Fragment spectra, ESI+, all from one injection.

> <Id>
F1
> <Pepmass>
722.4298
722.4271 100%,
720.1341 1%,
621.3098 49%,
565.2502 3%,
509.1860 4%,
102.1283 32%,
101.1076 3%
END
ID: Fragments with one fitting formula: 102.1283 C6H16N+, 101.1076 C5H13N2+. No formula scored well. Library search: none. It comes off at 4.7 min.

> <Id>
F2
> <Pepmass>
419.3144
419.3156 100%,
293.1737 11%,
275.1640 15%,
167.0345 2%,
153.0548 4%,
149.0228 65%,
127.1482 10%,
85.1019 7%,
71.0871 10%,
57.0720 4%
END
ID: [M+H]+ of C26H42O4; probably Diisononyl phthalate, CC(C)CCCCCCOC(=O)c1ccccc1C(=O)OCCCCCCC(C)C or a near isomer. It comes off at 4.9 min.
Ranked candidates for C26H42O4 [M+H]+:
- Diisononyl phthalate, CC(C)CCCCCCOC(=O)c1ccccc1C(=O)OCCCCCCC(C)C: 0.76
- Bis(3,5,5-trimethylhexyl) phthalate, CC(CCOC(=O)c1ccccc1C(=O)OCCC(C)CC(C)(C)C)CC(C)(C)C: 0.08
- none of these: 0.16
Peak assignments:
- m/z 85.1019 C6H13+
- m/z 127.1482 C9H19+
- m/z 149.0228 C8H5O3+
- m/z 153.0548 C8H9O3+
- m/z 275.1640 C17H23O3+
- m/z 293.1737 C17H25O4+
- m/z 419.3156 C26H43O4+ precursor

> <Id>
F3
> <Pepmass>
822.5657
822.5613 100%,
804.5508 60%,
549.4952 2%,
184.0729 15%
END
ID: Ion formula probably C46H81NO9P+. Class: Glycerophospholipids. It comes off at 4.4 min.
Peak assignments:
- m/z 184.0729 C5H15NO4P+
- m/z 804.5508 C46H79NO8P+
- m/z 822.5613 C46H81NO9P+ precursor

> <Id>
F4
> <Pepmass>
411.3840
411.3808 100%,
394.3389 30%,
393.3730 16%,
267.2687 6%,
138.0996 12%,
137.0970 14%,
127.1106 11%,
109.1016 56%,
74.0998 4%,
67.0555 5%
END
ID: Composition C26H51O3+; not identified further. This scan alone may not settle the call. It comes off at 4.5 min.
Peak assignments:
- m/z 109.1016 C8H13+
- m/z 137.0970 C9H13O+
- m/z 267.2687 C18H35O+
- m/z 393.3730 C26H49O2+
- m/z 411.3808 C26H51O3+ precursor

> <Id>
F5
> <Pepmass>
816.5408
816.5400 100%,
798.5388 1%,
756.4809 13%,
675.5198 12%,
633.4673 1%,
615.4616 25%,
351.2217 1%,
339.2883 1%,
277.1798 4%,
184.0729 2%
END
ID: Ion formula probably C43H79NO11P+. It comes off at 4.2 min.
Peak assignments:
- m/z 184.0729 C5H15NO4P+
- m/z 277.1798 C17H25O3+
- m/z 633.4673 C38H66O5P+
- m/z 675.5198 C41H71O7+
- m/z 756.4809 C40H71NO10P+
- m/z 816.5400 C43H79NO11P+ precursor

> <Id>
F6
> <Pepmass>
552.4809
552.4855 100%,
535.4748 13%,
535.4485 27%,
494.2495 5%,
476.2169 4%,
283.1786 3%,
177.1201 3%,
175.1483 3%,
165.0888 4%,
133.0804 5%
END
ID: Composition C30H66NO7+; not identified further. This scan alone may not settle the call. It comes off at 4.5 min.

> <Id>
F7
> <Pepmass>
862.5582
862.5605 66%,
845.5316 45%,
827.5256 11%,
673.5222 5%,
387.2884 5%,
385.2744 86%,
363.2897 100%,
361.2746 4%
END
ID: Ion formula probably C48H81NO10P+. It comes off at 4.9 min.
Peak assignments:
- m/z 361.2746 C23H37O3+
- m/z 363.2897 C23H39O3+
- m/z 387.2884 C25H39O3+
- m/z 827.5256 C48H76O9P+
- m/z 845.5316 C48H78O10P+
- m/z 862.5605 C48H81NO10P+ precursor

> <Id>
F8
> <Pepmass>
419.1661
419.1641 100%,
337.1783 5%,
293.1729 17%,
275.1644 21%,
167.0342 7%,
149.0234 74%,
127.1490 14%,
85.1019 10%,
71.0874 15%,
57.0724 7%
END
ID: Fragments with one fitting formula: 127.1490 C9H19+, 85.1019 C6H13+. Formula candidates: C18H31N2O5S2+, score 0.08. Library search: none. It comes off at 4.6 min.

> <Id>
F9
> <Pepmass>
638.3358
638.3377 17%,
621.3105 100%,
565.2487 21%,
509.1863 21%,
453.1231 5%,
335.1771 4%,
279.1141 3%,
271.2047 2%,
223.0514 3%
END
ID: Ion formula probably C33H54NO7P2+. It comes off at 4.9 min.
Ranked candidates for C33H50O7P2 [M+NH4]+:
- CC(C)(C)c1ccc(OP2OCC3(CO2)COP(=O)(Oc2ccc(C(C)(C)C)cc2C(C)(C)C)OC3)c(C(C)(C)C)c1: 0.39
- none of these: 0.61
Peak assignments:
- m/z 453.1231 C21H27O7P2+
- m/z 509.1863 C25H35O7P2+
- m/z 565.2487 C29H43O7P2+
- m/z 621.3105 C33H51O7P2+
- m/z 638.3377 C33H54NO7P2+ precursor

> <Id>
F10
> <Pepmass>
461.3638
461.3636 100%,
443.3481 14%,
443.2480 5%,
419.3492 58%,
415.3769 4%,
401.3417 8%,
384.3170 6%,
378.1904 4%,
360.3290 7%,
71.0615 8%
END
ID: Precursor loses C2H4O2 to 401.3417. Fragments with one fitting formula: 71.0615 C3H7N2+. No formula scored well. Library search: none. It comes off at 4.5 min.

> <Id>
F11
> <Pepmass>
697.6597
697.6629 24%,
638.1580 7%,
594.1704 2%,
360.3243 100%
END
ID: Ion formula probably C44H86N2NaO2+. It comes off at 4.6 min.

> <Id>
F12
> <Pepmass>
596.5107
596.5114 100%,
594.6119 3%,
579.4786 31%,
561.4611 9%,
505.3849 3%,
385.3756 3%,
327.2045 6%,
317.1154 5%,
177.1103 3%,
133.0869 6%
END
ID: Composition C32H70NO8+; not identified further. This scan alone may not settle the call. It comes off at 4.4 min.

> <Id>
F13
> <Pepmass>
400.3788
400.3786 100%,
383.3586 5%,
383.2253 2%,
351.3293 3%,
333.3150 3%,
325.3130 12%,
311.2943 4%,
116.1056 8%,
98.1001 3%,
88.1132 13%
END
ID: Ion formula probably C24H50NO3+. This scan alone may not settle the call. It comes off at 4.4 min.

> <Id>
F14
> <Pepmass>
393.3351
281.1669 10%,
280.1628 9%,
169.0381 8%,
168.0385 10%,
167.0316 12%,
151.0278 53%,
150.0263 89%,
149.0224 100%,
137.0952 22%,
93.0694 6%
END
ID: Fragments with one fitting formula: 93.0694 C7H9+. No formula scored well. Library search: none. It comes off at 4.5 min.

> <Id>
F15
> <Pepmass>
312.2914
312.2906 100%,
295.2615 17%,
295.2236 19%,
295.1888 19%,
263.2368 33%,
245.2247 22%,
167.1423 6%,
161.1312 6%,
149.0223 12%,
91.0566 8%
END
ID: Ion formula probably C19H38NO2+. This scan alone may not settle the call. It comes off at 4.2 min.

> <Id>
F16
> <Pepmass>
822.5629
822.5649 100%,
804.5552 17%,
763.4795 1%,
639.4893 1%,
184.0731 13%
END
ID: Likely the lipid PC 38:6;O (C46H80NO9P, [M+H]+). It comes off at 4.8 min.
Peak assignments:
- m/z 184.0731 C5H15NO4P+
- m/z 804.5552 C46H79NO8P+
- m/z 822.5649 C46H81NO9P+ precursor

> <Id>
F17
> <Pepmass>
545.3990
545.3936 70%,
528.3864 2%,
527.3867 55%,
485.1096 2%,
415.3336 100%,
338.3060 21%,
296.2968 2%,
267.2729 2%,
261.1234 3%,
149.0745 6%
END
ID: Formula candidates: C29H57N2O5S+, score 0.26. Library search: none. It comes off at 4.1 min.

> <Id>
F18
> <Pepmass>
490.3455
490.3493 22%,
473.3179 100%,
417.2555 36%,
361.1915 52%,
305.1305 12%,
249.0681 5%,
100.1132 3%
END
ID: Ion formula probably C29H49NO3P+. It comes off at 4.6 min.
Ranked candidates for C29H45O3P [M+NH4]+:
- bis(2,4-ditert-butylphenyl) methyl phosphite, COP(Oc1ccc(C(C)(C)C)cc1C(C)(C)C)Oc1ccc(C(C)(C)C)cc1C(C)(C)C: 0.30
- CC(C)(C)c1ccc(OP(C)(=O)Oc2ccc(C(C)(C)C)cc2C(C)(C)C)c(C(C)(C)C)c1: 0.11
- none of these: 0.59
Peak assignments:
- m/z 249.0681 C13H14O3P+
- m/z 305.1305 C17H22O3P+
- m/z 361.1915 C21H30O3P+
- m/z 417.2555 C25H38O3P+
- m/z 473.3179 C29H46O3P+
- m/z 490.3493 C29H49NO3P+ precursor

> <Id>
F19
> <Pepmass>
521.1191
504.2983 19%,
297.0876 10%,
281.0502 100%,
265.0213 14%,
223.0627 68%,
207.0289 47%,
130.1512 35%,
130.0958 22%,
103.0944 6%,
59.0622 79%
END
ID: Likely siloxane background ion. It comes off at 4.4 min.

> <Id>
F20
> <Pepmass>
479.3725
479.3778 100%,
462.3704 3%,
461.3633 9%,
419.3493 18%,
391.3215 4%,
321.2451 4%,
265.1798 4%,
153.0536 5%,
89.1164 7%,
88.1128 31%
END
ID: Precursor loses H2O to 461.3633. Fragments with one fitting formula: 88.1128 C5H14N+. No formula scored well. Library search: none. It comes off at 4.2 min.

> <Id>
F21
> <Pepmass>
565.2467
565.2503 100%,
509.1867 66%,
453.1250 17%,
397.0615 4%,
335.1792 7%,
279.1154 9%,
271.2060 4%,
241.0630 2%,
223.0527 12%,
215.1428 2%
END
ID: Ion formula probably C29H43O7P2+. It comes off at 4.7 min.
Peak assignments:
- m/z 223.0527 C11H12O3P+
- m/z 271.2060 C19H27O+
- m/z 397.0615 C17H19O7P2+
- m/z 453.1250 C21H27O7P2+
- m/z 509.1867 C25H35O7P2+
- m/z 565.2503 C29H43O7P2+ precursor

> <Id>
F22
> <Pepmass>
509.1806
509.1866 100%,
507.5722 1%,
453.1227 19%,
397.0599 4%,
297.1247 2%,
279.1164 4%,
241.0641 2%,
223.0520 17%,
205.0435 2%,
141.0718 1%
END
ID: Likely metal adduct ion. It comes off at 4.7 min.

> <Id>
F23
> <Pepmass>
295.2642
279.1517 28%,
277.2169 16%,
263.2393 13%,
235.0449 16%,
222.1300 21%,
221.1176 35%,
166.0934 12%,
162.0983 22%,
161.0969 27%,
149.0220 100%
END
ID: Ion formula probably C19H35O2+. This scan alone may not settle the call. It comes off at 4.1 min.

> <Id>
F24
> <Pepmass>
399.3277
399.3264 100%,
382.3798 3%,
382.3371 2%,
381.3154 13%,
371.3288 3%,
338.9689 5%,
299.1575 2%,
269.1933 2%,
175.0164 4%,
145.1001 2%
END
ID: Composition C27H43O2+; not identified further. This scan alone may not settle the call. It comes off at 4.2 min.

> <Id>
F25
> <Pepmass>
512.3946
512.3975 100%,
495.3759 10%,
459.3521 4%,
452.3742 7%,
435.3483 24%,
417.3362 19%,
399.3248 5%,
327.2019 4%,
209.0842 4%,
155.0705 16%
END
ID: Ion formula probably C29H54NO6+. It comes off at 4.1 min.
Peak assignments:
- m/z 155.0705 C8H11O3+
- m/z 399.3248 C27H43O2+
- m/z 417.3362 C27H45O3+
- m/z 435.3483 C27H47O4+
- m/z 452.3742 C27H50NO4+
- m/z 512.3975 C29H54NO6+ precursor

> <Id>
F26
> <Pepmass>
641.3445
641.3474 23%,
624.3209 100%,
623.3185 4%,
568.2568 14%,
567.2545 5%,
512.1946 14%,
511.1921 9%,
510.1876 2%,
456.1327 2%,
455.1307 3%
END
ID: Precursor loses NH3 to 624.3209. Formula candidates: C28H53N2O14+, score 0.10. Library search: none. It comes off at 4.8 min.

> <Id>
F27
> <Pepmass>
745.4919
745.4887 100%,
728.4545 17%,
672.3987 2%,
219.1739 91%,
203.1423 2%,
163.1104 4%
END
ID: [M+NH4]+ of C44H61N3O6; best candidate, uncertain: CC(C)(C)c1cc(Cn2c(=O)n(Cc3cc(C(C)(C)C)c(O)c(C(C)(C)C)c3)c(=O)n(Cc3cc(C(C)(C)C)c(O)c(C(C)(C)C)c3)c2=O)ccc1O. Class: Benzene and substituted derivatives. It comes off at 4.2 min.
Ranked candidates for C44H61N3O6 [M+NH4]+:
- CC(C)(C)c1cc(Cn2c(=O)n(Cc3cc(C(C)(C)C)c(O)c(C(C)(C)C)c3)c(=O)n(Cc3cc(C(C)(C)C)c(O)c(C(C)(C)C)c3)c2=O)ccc1O: 0.67
- none of these: 0.33
Peak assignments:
- m/z 219.1739 C15H23O+
- m/z 745.4887 C44H65N4O6+ precursor

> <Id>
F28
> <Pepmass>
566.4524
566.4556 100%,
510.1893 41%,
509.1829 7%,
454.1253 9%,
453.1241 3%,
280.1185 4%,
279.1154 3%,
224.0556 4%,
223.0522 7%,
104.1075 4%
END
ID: Ion formula probably C30H65NO6P+. It comes off at 4.7 min.

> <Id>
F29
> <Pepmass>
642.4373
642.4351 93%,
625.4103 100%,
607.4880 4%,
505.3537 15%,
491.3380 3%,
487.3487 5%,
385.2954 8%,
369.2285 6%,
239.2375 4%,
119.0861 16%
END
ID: Precursor loses NH3 to 625.4103. Formula candidates: C38H60NO7+, score 0.74. Top candidate: [M+NH4]+ of C38H56O7. Assuming C38H60NO7+: peaks explained: 625.4103 C38H57O7+, 505.3537 C30H49O6+, 385.2954 C22H41O5+, 369.2285 C20H33O6+, 239.2375 C16H31O+, 119.0861 C9H11+. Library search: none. It comes off at 4.6 min.

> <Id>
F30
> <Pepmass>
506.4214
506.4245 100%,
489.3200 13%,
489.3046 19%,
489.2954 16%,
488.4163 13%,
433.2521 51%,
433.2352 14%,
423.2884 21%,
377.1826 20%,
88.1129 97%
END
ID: Fragments with one fitting formula: 88.1129 C5H14N+. No formula scored well. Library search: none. It comes off at 4.5 min.

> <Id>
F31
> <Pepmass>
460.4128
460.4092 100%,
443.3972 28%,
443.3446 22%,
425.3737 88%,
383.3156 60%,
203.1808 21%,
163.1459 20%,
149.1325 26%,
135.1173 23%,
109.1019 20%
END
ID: Fragments with one fitting formula: 149.1325 C11H17+, 135.1173 C10H15+, 109.1019 C8H13+. No formula scored well. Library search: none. It comes off at 4.6 min.

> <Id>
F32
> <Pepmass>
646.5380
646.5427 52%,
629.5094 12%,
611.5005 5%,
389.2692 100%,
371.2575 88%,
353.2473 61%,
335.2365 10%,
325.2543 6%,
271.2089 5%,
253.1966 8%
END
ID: Ion formula probably C40H72NO5+. It comes off at 4.8 min.
Peak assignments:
- m/z 253.1966 C19H25+
- m/z 325.2543 C23H33O+
- m/z 335.2365 C24H31O+
- m/z 353.2473 C24H33O2+
- m/z 389.2692 C24H37O4+
- m/z 611.5005 C40H67O4+
- m/z 646.5427 C40H72NO5+ precursor

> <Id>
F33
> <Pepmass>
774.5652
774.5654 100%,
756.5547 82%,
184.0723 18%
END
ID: Tentatively the lipid PC 34:2;O (C42H80NO9P, [M+H]+). It comes off at 4.5 min.
Peak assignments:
- m/z 184.0723 C9H12O4+•
- m/z 756.5547 C42H79NO8P+
- m/z 774.5654 C42H81NO9P+ precursor

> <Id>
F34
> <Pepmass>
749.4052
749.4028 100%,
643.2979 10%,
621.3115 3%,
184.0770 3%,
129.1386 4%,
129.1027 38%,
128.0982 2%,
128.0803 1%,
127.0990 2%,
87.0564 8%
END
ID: Fragments with one fitting formula: 129.1386 C7H17N2+, 87.0564 C3H7N2O+. No formula scored well. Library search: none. It comes off at 4.7 min.

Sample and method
Species: Mus musculus
Method: QTOF positive mode
Genotype: wild type
Material: liver
Medium: high fat diet for 10 weeks
Data set: Metabolomics Workbench ST000683 - GNPS - Untargeted Lipidomics for hepatic lipid profile wild type versus knockout
Repository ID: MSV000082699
